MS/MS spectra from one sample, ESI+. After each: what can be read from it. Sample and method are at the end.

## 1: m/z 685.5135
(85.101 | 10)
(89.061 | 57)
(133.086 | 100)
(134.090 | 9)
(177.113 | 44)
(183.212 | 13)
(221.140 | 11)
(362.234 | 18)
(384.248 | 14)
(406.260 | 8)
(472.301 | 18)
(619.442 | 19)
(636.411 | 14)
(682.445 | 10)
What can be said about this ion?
C35H73O12+; most likely C35H72O12 as [M+H]+. No structure assigned. Class: Organooxygen compounds. (p = 0.87). tR 7.4 min.
Candidates for C35H72O12 [M+H]+, with the chance of each: CCCCCCCCCCCCCOCCOCCOCCOCCOCCOCCOCCOCCOCCOCCOCCO (0.42); CC(C)CCCCCCCCCCOCCOCCOCCOCCOCCOCCOCCOCCOCCOCCOCCO (0.05); something else (0.53)
Assigned peaks: 85.101 C6H13+; 89.061 C4H9O2+; 133.086 C6H13O3+; 177.113 C8H17O4+; 183.212 C13H27+; 221.140 C10H21O5+; 619.442 C33H63O10+

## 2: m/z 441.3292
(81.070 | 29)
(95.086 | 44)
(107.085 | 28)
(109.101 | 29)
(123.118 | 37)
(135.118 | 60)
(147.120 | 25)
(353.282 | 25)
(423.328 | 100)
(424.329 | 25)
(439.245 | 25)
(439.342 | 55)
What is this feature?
Fragments with one fitting formula: 135.118 C10H15+, 123.118 C9H15+, 95.086 C7H11+. Formula: undetermined. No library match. tR 8.2 min.

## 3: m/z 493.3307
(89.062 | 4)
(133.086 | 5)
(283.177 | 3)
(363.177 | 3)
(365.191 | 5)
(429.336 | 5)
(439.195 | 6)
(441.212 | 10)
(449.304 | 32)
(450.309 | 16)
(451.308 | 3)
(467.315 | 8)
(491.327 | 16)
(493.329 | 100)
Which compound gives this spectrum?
Formula: undetermined. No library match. tR 8.0 min.

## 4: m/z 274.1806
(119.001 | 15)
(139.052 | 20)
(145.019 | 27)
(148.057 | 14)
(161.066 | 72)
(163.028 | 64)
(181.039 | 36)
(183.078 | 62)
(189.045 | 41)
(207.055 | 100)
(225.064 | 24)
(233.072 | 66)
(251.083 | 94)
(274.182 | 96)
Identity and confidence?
Likely calcium adduct ion: CaC11H28N3O2+. (p = 0.61). tR 7.3 min.

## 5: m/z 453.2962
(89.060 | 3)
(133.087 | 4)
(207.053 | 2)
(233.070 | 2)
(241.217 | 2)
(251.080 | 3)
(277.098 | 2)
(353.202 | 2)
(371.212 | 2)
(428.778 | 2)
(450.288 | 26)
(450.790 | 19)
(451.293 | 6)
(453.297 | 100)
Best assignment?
Best ion formula, uncertain: C27H42NaO4+. Another ion of the same compound would help confirm this. tR 7.1 min.

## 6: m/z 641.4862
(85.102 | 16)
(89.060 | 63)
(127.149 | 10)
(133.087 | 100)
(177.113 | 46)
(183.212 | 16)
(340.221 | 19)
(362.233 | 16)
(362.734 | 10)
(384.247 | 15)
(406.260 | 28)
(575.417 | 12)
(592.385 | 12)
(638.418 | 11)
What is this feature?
Best ion formula, uncertain: C33H69O11+. Another ion of the same compound would help confirm this. (p = 0.78). tR 7.4 min.
Assigned peaks: 85.102 C6H13+; 89.060 C4H9O2+; 127.149 C9H19+; 133.087 C6H13O3+; 177.113 C8H17O4+; 183.212 C13H27+; 575.417 C31H59O9+

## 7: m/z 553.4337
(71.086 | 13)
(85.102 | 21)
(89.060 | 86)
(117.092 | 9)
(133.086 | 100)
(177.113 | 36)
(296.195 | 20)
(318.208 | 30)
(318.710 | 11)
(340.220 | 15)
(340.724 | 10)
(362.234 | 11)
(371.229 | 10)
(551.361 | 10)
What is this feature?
Fragments with one fitting formula: 89.060 C4H9O2+, 85.102 C6H13+, 71.086 C5H11+. Often a marker: 89.060 (polyethylene glycol unit); isomers are possible. Formula: undetermined. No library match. tR 7.3 min.

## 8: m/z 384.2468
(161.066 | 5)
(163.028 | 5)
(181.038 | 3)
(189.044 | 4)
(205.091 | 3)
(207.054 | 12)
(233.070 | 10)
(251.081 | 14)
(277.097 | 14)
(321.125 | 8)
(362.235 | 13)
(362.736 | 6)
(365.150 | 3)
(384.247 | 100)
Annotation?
Likely calcium adduct ion: CaC16H39N3O3Na+. (p = 0.54). tR 7.3 min.

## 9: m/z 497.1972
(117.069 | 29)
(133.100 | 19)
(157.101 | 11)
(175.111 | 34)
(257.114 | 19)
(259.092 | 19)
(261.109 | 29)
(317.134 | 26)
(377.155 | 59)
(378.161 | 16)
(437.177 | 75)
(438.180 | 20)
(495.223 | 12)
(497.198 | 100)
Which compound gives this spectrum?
Reads as metal adduct ion. (p = 0.51). tR 4.7 min.

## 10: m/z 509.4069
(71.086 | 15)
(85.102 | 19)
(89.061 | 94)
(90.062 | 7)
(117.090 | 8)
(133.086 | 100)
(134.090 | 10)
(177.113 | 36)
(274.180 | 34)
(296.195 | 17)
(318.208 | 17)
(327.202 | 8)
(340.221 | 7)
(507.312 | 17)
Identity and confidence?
C27H57O8+; most likely C27H56O8 as [M+H]+. No structure assigned. (p = 0.89). tR 7.5 min.
Candidates for C27H56O8 [M+H]+, with the chance of each: CCCCCCCCCCCCCOCCOCCOCCOCCOCCOCCOCCO (0.14); CC(C)CCCCCCCCCCOCCOCCOCCOCCOCCOCCOCCO (0.08); something else (0.78)
Assigned peaks: 71.086 C5H11+; 85.102 C6H13+; 117.090 C6H13O2+; 327.202 C14H31O8+

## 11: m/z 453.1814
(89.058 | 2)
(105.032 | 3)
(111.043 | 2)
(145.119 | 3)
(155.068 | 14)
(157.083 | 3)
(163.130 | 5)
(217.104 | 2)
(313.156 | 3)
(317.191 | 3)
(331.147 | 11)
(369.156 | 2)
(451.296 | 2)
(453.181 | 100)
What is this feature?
Fragments with one fitting formula: 89.058 C4H9O2+. Often a marker: 89.058 (polyethylene glycol unit); isomers are possible. Formula: undetermined. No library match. tR 6.7 min.

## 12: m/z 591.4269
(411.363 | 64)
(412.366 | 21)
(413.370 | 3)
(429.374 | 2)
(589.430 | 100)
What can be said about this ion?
Best ion formula, uncertain: C35H59O7+. tR 8.0 min.

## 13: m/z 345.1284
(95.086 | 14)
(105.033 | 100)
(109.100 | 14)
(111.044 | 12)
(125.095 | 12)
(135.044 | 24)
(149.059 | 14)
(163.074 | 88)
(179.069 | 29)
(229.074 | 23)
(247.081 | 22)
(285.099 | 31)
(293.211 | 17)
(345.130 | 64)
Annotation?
Fragments with one fitting formula: 95.086 C7H11+. Formula candidates: C14H21N2O8+ (score 0.15, explains 92%). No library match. tR 5.0 min.

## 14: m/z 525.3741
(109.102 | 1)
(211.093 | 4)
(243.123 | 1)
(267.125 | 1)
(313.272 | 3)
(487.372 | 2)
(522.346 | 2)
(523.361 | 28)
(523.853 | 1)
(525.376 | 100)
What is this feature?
C28H54NaO7+; most likely C28H54O7 as [M+Na]+. No structure assigned. tR 8.5 min.

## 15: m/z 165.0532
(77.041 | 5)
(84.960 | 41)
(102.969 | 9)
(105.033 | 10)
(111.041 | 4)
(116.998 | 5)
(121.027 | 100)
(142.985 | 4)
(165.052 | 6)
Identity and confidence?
Ion formula C9H9O3+; adduct and structure open. A better scan would help confirm this. (p = 0.95). tR 5.1 min.
Assigned peaks: 105.033 C7H5O+; 121.027 C7H5O2+

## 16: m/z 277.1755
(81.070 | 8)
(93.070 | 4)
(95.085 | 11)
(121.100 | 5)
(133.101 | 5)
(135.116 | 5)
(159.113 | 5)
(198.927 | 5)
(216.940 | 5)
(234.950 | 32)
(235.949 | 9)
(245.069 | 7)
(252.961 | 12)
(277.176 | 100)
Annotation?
Best ion formula, uncertain: C15H26NaO3+. A better scan would help confirm this. tR 5.3 min.

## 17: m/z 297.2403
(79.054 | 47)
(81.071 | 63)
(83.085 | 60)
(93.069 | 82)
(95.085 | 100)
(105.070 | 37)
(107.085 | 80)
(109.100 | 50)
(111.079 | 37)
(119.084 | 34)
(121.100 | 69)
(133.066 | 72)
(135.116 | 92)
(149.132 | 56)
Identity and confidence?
Tentatively the lipid FA 18:2;O (C18H32O3, [M+H]+). (p = 0.54). tR 5.4 min.
Assigned peaks: 79.054 C6H7+; 81.071 C6H9+; 83.085 C6H11+; 93.069 C7H9+; 95.085 C7H11+; 105.070 C8H9+; 107.085 C8H11+; 109.100 C8H13+; 111.079 C7H11O+; 121.100 C9H13+; 133.066 C9H9O+; 135.116 C10H15+; 149.132 C11H17+

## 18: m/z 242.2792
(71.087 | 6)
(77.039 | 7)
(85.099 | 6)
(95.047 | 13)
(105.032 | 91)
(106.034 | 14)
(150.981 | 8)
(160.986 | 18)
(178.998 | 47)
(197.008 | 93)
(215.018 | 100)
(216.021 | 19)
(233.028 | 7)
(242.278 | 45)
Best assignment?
Formula: undetermined. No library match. tR 6.8 min.

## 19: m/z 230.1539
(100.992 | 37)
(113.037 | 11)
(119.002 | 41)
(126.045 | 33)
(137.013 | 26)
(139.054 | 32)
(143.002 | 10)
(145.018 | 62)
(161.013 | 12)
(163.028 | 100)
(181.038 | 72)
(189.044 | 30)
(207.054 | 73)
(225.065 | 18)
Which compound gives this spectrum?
Likely calcium adduct ion: CaC11H26O2+. (p = 0.63). tR 7.5 min.

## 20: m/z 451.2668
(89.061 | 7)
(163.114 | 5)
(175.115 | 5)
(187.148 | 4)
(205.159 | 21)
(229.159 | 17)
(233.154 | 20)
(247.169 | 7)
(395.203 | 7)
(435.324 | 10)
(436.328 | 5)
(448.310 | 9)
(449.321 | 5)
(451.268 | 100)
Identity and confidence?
Neutral losses: C4H8 to 395.203. Fragments with one fitting formula: 89.061 C4H9O2+. Often a marker: 89.061 (polyethylene glycol unit); isomers are possible. Formula: undetermined. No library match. tR 7.8 min.

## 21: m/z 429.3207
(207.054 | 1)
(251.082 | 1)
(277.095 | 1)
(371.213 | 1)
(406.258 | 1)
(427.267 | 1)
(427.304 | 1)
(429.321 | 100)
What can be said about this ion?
Best ion formula, uncertain: C24H45O6+. tR 7.1 min.

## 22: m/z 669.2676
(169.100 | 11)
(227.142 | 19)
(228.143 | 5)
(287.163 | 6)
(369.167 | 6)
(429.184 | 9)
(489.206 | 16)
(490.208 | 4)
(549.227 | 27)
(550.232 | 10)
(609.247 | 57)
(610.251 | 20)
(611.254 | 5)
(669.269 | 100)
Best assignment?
Best ion formula, uncertain: C30H46NaO15+. A better scan would help confirm this. (p = 0.69). tR 5.3 min.
Assigned peaks: 369.167 C20H26NaO5+; 429.184 C22H30NaO7+; 489.206 C24H34NaO9+; 609.247 C28H42NaO13+; 669.269 precursor

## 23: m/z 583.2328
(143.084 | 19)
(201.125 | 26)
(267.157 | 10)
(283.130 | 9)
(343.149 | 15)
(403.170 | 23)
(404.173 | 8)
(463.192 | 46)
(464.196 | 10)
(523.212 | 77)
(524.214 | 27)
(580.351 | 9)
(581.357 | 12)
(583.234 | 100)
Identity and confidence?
Best ion formula, uncertain: C26H40NaO13+. (p = 0.58). tR 5.0 min.
Assigned peaks: 201.125 C12H18NaO+; 343.149 C18H24NaO5+; 403.170 C20H28NaO7+; 523.212 C24H36NaO11+; 583.234 precursor

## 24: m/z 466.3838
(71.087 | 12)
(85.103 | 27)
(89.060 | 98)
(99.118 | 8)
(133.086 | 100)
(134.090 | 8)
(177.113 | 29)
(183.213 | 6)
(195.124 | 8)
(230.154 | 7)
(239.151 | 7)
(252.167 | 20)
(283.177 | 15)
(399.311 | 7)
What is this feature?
Fragments with one fitting formula: 99.118 C7H15+, 89.060 C4H9O2+, 85.103 C6H13+, 71.087 C5H11+. Often a marker: 89.060 (polyethylene glycol unit); isomers are possible. Formula: undetermined. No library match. tR 7.5 min.

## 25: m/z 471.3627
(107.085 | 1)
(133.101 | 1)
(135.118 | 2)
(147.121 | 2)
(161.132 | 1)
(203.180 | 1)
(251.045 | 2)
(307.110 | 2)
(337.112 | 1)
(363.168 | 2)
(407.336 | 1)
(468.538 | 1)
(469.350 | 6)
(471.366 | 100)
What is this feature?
Fragments with one fitting formula: 135.118 C10H15+. Formula candidates: C26H51N2O3S+ (score 0.10, explains 73%). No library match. tR 8.4 min.

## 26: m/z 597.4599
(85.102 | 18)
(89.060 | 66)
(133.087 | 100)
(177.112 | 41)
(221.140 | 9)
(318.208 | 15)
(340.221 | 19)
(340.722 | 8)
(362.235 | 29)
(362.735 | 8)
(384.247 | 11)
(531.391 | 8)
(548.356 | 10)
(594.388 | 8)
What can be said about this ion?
Fragments with one fitting formula: 89.060 C4H9O2+, 85.102 C6H13+. Often a marker: 89.060 (polyethylene glycol unit); isomers are possible. Formula: undetermined. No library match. tR 7.3 min.

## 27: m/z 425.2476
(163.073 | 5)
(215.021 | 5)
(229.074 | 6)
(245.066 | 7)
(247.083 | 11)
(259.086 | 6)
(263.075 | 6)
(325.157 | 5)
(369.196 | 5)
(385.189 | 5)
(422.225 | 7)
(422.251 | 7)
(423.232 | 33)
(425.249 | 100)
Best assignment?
Formula: undetermined. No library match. tR 4.7 min.

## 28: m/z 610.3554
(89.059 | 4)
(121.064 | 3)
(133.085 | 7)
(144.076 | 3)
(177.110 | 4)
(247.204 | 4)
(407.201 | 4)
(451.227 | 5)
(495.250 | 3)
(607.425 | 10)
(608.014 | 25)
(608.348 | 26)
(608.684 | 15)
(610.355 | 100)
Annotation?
Best ion formula, uncertain: C33H48N5O6+. Another ion of the same compound would help confirm this. tR 6.9 min.

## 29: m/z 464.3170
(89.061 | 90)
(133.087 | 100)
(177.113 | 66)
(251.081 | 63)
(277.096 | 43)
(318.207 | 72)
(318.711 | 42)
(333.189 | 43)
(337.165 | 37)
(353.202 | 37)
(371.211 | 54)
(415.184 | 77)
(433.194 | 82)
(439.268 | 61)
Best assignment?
Fragments with one fitting formula: 89.061 C4H9O2+. Often a marker: 89.061 (polyethylene glycol unit); isomers are possible. Formula: undetermined. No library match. tR 7.2 min.

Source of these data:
Acquired on: impact
Study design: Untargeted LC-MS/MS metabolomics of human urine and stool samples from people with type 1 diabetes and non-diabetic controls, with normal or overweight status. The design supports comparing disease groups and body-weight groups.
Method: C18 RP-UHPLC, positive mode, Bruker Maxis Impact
Run type: blank
Study: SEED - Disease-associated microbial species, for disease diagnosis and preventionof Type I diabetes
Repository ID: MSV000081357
